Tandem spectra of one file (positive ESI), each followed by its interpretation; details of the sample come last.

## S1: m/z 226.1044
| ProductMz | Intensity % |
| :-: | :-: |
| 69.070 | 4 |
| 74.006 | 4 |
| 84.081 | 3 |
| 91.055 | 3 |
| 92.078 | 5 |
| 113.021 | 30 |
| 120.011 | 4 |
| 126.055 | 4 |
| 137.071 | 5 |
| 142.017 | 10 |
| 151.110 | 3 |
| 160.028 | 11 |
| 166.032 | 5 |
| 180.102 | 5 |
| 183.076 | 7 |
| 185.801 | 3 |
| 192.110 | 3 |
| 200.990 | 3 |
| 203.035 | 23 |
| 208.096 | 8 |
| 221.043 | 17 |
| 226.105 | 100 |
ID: The ion is C9H17NNaO4+. A better scan would help confirm this. RT 612 s.

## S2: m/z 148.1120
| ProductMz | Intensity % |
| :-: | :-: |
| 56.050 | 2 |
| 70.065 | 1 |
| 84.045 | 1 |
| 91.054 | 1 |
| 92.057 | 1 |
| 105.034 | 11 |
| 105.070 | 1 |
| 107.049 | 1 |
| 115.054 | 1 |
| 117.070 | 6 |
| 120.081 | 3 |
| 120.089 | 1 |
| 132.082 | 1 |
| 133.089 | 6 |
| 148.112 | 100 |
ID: The ion is C10H14N+. Confidence 1.00. RT 616 s.
Fragment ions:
  56.050: C3H6N+ (C7H8 lost)
  70.065: C4H8N+ (C6H6 lost)
  91.054: C7H7+ (C3H7N lost)
  105.070: C8H9+ (C2H5N lost)
  117.070: C9H9+ (CH5N lost)
  120.081: C8H10N+ (C2H4 lost)
  132.082: C9H10N+ (CH4 lost)
  148.112: C10H14N+ (precursor)

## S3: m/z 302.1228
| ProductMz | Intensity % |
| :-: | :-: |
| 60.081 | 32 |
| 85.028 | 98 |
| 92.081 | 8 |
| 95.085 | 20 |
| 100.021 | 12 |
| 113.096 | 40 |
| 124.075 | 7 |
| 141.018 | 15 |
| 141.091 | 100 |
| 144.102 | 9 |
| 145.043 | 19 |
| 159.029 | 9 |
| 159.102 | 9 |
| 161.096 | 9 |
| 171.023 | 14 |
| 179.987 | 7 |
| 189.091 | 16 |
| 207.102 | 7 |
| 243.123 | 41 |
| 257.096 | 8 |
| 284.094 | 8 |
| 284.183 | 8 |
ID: Tentative composition C13H20NO7+. This ion alone may not settle the call. Confidence 0.71. RT 598 s.
Fragment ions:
  85.028: C4H5O2+
  95.085: C7H11+
  113.096: C7H13O+
  141.018: C6H5O4+
  141.091: C8H13O2+
  159.029: C6H7O5+
  159.102: C8H15O3+
  161.096: C11H13O+
  189.091: C12H13O2+
  207.102: C12H15O3+ (CH5NO4 lost)
  243.123: C12H19O5+ (CHNO2 lost)

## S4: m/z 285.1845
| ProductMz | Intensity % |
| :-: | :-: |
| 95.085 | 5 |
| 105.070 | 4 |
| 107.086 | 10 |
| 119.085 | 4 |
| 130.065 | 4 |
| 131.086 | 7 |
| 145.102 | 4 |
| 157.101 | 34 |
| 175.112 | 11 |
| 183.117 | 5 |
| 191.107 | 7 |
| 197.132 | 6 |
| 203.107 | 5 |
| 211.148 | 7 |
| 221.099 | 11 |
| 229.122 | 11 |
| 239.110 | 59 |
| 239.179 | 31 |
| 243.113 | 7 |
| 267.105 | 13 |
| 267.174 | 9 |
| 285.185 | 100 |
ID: The ion is C19H25O2+. Confidence 1.00. RT 605 s.
Fragment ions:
  95.085: C7H11+
  105.070: C8H9+
  107.086: C8H11+
  119.085: C9H11+
  131.086: C10H11+
  145.102: C11H13+
  157.101: C12H13+
  175.112: C12H15O+
  183.117: C14H15+
  191.107: C12H15O2+ (C7H10 lost)
  197.132: C15H17+ (C4H8O2 lost)
  203.107: C13H15O2+ (C6H10 lost)
  211.148: C16H19+ (C3H6O2 lost)
  229.122: C15H17O2+ (C4H8 lost)
  239.179: C18H23+ (CH2O2 lost)
  267.174: C19H23O+ (H2O lost)
  285.185: C19H25O2+ (precursor)

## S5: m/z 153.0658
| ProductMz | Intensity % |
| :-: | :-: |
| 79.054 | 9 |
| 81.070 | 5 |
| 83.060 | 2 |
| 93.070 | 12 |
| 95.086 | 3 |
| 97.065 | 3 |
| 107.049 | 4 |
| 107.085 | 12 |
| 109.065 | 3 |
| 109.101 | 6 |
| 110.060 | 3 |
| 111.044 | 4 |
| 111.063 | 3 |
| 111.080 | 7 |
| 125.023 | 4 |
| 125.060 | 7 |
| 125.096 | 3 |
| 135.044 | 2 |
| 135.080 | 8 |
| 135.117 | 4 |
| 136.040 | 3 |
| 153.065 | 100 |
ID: Ion C7H9N2O2+, likely [M+H]+ of C7H8N2O2; structure open. RT 602 s.

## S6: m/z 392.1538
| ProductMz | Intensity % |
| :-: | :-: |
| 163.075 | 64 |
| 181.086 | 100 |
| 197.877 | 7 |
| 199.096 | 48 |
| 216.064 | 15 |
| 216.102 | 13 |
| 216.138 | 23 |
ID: Ranked ion formulas (unconfirmed): C16H26NO10+ (84% of fragment height). RT 605 s.

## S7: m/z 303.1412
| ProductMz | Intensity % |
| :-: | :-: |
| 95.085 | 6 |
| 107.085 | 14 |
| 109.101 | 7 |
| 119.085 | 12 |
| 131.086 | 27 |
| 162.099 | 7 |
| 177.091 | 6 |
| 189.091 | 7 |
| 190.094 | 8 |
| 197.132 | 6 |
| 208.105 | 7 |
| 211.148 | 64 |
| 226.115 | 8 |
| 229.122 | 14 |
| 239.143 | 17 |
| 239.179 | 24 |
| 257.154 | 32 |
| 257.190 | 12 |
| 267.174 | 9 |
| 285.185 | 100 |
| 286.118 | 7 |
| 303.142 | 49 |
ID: Tentative composition C18H23O2S+. Confidence 0.64. RT 601 s.
Fragment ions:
  95.085: C7H11+
  107.085: C8H11+
  109.101: C8H13+
  119.085: C9H11+
  131.086: C10H11+
  177.091: C11H13O2+
  189.091: C12H13O2+
  197.132: C15H17+
  211.148: C16H19+ (C2H4O2S lost)
  229.122: C15H17O2+ (C3H6S lost)
  239.143: C17H19O+ (CH4OS lost)
  239.179: C18H23+ (O2S lost)
  257.154: C17H21O2+ (CH2S lost)
  303.142: C18H23O2S+ (precursor)

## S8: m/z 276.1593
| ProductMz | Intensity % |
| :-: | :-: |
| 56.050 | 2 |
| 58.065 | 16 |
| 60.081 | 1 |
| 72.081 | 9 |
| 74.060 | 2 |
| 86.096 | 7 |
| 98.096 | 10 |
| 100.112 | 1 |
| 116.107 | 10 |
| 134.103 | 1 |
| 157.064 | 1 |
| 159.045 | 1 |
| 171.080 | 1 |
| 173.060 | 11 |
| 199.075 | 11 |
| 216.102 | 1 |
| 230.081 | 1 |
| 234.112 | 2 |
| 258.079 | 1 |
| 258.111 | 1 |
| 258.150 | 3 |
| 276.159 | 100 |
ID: [M+H]+ of C16H21NO3; a weak lead is 4-Hydroxypropranolol, CC(C)NCC(O)COc1ccc(O)c2ccccc12 or something close to it. Class: Naphthalenes. Confidence 0.53. RT 602 s.
Fragment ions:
  56.050: C3H6N+
  58.065: C3H8N+
  60.081: C3H10N+
  72.081: C4H10N+
  74.060: C3H8NO+
  86.096: C5H12N+
  98.096: C6H12N+
  100.112: C6H14N+
  116.107: C6H14NO+
  157.064: C11H9O+
  159.045: C10H7O2+
  171.080: C12H11O+
  173.060: C11H9O2+
  199.075: C13H11O2+ (C3H11NO lost)
  216.102: C13H14NO2+ (C3H8O lost)
  234.112: C13H16NO3+ (C3H6 lost)
  276.159: C16H22NO3+ (precursor)
Structure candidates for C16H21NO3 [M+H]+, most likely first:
  4-Hydroxypropranolol, CC(C)NCC(O)COc1ccc(O)c2ccccc12 0.41
  none of these 0.59

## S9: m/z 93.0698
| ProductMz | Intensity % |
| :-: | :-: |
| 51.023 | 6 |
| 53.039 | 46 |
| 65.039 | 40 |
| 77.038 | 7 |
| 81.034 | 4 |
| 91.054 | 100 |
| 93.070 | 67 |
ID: The ion is C7H9+. May be an in-source fragment. RT 621 s.

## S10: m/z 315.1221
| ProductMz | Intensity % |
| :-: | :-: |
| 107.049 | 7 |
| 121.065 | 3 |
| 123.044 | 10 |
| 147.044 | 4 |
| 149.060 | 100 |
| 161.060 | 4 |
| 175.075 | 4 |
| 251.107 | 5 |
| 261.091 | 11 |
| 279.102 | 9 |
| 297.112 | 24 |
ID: Ion C18H19O5+, likely [M+H]+ of C18H18O5; structure open. Class: Furanoid lignans. Confidence 0.96. RT 600 s.
Fragment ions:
  107.049: C7H7O+
  123.044: C7H7O2+
  147.044: C9H7O2+
  149.060: C9H9O2+
  161.060: C10H9O2+
  175.075: C11H11O2+
  251.107: C17H15O2+ (CH2O2 + H2O lost)
  261.091: C18H13O2+ (3 H2O lost)
  279.102: C18H15O3+ (2 H2O lost)
  297.112: C18H17O4+ (H2O lost)
Structure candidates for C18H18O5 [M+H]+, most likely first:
  4-Hydroxyenterolactone, O=C1OCC(Cc2cccc(O)c2)C1Cc1ccc(O)c(O)c1 0.23
  4'-Hydroxyenterolactone, O=C1OCC(Cc2ccc(O)c(O)c2)C1Cc1cccc(O)c1 0.20
  5-Hydroxyenterolactone, O=C1OCC(Cc2cccc(O)c2)C1Cc1cc(O)cc(O)c1 0.06
  2'-Hydroxyenterolactone, O=C1OCC(Cc2cccc(O)c2O)C1Cc1cccc(O)c1 0.05
  none of these 0.46

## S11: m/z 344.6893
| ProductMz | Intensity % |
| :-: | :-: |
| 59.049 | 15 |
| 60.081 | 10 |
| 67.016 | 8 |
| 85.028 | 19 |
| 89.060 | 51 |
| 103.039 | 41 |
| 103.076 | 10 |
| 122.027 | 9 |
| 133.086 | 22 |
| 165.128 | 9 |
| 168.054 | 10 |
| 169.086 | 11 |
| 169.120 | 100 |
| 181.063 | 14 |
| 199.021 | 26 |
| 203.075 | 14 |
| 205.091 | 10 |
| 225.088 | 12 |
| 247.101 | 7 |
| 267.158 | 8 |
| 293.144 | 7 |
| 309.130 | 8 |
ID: Fragments with one fitting formula: 133.086 C6H13O3+, 103.076 C5H11O2+, 103.039 C4H7O3+, 89.060 C4H9O2+, 85.028 C4H5O2+, 60.081 C3H10N+, 59.049 C3H7O+. RT 618 s.

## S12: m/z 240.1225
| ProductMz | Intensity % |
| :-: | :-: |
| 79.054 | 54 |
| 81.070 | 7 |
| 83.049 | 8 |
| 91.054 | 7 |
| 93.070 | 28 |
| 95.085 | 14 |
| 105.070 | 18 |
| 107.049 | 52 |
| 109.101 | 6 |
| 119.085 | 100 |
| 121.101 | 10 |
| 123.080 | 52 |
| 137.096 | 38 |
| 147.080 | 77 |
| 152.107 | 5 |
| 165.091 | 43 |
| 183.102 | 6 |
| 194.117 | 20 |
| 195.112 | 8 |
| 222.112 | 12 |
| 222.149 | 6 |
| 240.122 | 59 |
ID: Tentatively the lipid FA 10:3;O amide of glycine (C12H17NO4, [M+H]+). Confidence 0.52. RT 605 s.
Fragment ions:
  79.054: C6H7+
  81.070: C6H9+
  83.049: C5H7O+
  91.054: C7H7+
  93.070: C7H9+
  95.085: C7H11+
  105.070: C8H9+
  107.049: C7H7O+
  109.101: C8H13+
  119.085: C9H11+
  121.101: C9H13+
  123.080: C8H11O+
  137.096: C9H13O+
  147.080: C10H11O+ (C2H7NO3 lost)
  152.107: C9H14NO+ (C3H4O3 lost)
  165.091: C10H13O2+ (C2H5NO2 lost)
  183.102: C10H15O3+ (C2H3NO lost)
  194.117: C11H16NO2+ (CH2O2 lost)
  222.112: C12H16NO3+ (H2O lost)
  240.122: C12H18NO4+ (precursor)

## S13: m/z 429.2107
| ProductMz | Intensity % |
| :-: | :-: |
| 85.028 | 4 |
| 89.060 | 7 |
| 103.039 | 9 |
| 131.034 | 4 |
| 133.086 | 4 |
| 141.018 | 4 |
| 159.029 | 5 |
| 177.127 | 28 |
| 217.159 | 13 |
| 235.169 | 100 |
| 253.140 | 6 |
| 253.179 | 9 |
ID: Ion C21H33O9+, likely [M+H]+ of C21H32O9; structure open. Confidence 0.74. RT 597 s.
Fragment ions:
  85.028: C4H5O2+
  89.060: C4H9O2+
  103.039: C4H7O3+
  133.086: C6H13O3+
  141.018: C6H5O4+
  159.029: C6H7O5+
  177.127: C12H17O+
  217.159: C15H21O+
  235.169: C15H23O2+
  253.179: C15H25O3+

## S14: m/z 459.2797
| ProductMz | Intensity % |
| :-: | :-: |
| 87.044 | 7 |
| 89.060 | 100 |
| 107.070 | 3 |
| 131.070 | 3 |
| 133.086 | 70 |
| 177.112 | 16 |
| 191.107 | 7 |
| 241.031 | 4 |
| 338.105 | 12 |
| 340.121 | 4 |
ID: Likely decaethylene glycol, OCCOCCOCCOCCOCCOCCOCCOCCOCCOCCO (C20H42O11, [M+H]+). Class: Organooxygen compounds. Confidence 0.90. RT 604 s.
Fragment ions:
  87.044: C4H7O2+
  89.060: C4H9O2+ from *CCOCCO
  133.086: C6H13O3+ from *CCOCCOCCO
  177.112: C8H17O4+ from *CCOCCOCCOCCO
  191.107: C12H15O2+
Structure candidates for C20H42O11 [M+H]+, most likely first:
  decaethylene glycol, OCCOCCOCCOCCOCCOCCOCCOCCOCCOCCO 0.90
  none of these 0.10

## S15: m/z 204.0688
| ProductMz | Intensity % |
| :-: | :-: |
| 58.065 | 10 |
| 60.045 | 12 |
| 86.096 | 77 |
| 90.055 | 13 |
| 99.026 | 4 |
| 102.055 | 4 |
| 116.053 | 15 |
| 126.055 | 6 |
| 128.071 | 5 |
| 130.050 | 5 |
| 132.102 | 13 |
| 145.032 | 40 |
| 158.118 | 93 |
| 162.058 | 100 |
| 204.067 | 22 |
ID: Ion C8H14NO3S+, likely [M+H]+ of C8H13NO3S; structure open. Class: Carboxylic acids and derivatives. Confidence 0.80. RT 614 s.
Fragment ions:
  58.065: C3H8N+
  60.045: C2H6NO+
  86.096: C5H12N+
  90.055: C3H8NO2+
  99.026: C5H7S+
  102.055: C4H8NO2+
  116.053: C5H10NS+ (C3H4O3 lost)
  126.055: C6H8NO2+ (C2H6OS lost)
  128.071: C6H10NO2+ (C2H4OS lost)
  130.050: C5H8NO3+ (C3H6S lost)
  132.102: C6H14NO2+ (C2OS lost)
  145.032: C6H9O2S+ (C2H5NO lost)
  162.058: C6H12NO2S+ (C2H2O lost)
  204.067: C8H14NO3S+ (precursor)

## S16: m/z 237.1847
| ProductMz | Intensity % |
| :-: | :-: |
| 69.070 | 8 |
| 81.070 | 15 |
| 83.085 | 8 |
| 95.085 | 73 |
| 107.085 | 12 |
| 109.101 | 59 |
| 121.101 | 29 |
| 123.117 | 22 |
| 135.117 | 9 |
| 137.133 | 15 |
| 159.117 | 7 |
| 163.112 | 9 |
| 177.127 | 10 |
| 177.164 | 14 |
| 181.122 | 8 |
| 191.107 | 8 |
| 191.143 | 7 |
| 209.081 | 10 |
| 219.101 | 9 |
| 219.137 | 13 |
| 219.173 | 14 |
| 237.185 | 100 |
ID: Ion C15H25O2+, likely [M+H]+ of C15H24O2; structure open. Confidence 0.83. RT 598 s.
Fragment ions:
  69.070: C5H9+
  81.070: C6H9+
  83.085: C6H11+
  95.085: C7H11+
  107.085: C8H11+
  109.101: C8H13+
  121.101: C9H13+
  123.117: C9H15+
  135.117: C10H15+
  137.133: C10H17+
  159.117: C12H15+ (C3H10O2 lost)
  163.112: C11H15O+ (C4H10O lost)
  177.127: C12H17O+ (C3H8O lost)
  177.164: C13H21+ (C2H4O2 lost)
  181.122: C11H17O2+ (C4H8 lost)
  191.143: C13H19O+ (C2H6O lost)
  219.173: C15H23O+ (H2O lost)
  237.185: C15H25O2+ (precursor)

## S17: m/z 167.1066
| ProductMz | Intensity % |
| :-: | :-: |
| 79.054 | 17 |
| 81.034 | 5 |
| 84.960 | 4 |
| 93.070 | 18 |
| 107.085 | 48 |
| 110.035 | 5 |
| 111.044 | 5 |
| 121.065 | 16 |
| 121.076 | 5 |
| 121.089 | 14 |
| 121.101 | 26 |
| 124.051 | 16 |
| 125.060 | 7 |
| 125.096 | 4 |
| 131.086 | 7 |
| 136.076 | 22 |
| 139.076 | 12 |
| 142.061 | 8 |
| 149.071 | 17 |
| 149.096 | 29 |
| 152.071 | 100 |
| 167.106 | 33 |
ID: The ion is C10H15O2+. RT 603 s.

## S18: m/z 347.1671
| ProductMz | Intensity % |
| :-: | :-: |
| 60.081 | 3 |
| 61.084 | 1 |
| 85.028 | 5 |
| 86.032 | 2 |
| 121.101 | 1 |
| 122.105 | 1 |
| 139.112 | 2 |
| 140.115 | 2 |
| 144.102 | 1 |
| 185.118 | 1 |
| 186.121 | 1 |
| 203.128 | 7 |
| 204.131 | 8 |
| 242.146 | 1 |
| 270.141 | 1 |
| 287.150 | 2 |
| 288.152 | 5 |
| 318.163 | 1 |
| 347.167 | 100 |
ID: Fragments with one fitting formula: 144.102 C7H14NO2+, 139.112 C9H15O+, 121.101 C9H13+, 85.028 C4H5O2+, 60.081 C3H10N+. RT 618 s.

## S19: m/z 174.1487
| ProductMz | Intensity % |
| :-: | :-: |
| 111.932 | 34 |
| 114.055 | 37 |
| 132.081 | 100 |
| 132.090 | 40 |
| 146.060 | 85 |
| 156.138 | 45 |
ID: Ion C9H20NO2+, likely [M+H]+ of C9H19NO2; structure open. RT 615 s.

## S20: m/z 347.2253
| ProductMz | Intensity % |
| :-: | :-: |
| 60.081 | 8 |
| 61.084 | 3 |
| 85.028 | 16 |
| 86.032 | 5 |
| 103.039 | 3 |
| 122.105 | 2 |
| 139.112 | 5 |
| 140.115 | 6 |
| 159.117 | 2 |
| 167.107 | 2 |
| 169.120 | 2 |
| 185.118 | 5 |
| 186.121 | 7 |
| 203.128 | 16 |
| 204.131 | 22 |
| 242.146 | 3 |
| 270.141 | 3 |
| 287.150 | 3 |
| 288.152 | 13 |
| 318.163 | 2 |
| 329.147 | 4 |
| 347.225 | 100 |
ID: Tentative composition C17H32NO6+. What was isolated is the M+1 isotope of that ion. RT 620 s.

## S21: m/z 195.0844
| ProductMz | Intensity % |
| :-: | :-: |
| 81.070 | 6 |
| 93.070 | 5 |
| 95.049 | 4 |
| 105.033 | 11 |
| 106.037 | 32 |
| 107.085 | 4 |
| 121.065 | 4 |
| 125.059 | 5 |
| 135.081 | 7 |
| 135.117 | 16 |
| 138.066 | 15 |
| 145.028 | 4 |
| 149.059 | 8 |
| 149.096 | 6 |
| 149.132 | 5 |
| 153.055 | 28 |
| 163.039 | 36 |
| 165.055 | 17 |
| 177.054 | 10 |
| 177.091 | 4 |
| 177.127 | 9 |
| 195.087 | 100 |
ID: Fragments with one fitting formula: 149.096 C10H13O+, 135.117 C10H15+, 121.065 C8H9O+, 107.085 C8H11+, 95.049 C6H7O+, 93.070 C7H9+, 81.070 C6H9+. RT 614 s.

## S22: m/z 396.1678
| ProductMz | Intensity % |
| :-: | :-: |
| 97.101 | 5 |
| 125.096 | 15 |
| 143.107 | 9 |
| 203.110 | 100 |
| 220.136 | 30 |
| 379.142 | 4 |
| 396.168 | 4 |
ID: Tentative composition C16H30NO8S+. Confidence 0.78. RT 612 s.
Fragment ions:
  97.101: C7H13+
  125.096: C8H13O+
  143.107: C8H15O2+
  203.110: C10H19O2S+
  220.136: C10H22NO2S+
  396.168: C16H30NO8S+ (precursor)

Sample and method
Source: Homo sapiens
Method: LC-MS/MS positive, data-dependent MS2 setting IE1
Material: urine
Treatment: nonsmokers
Data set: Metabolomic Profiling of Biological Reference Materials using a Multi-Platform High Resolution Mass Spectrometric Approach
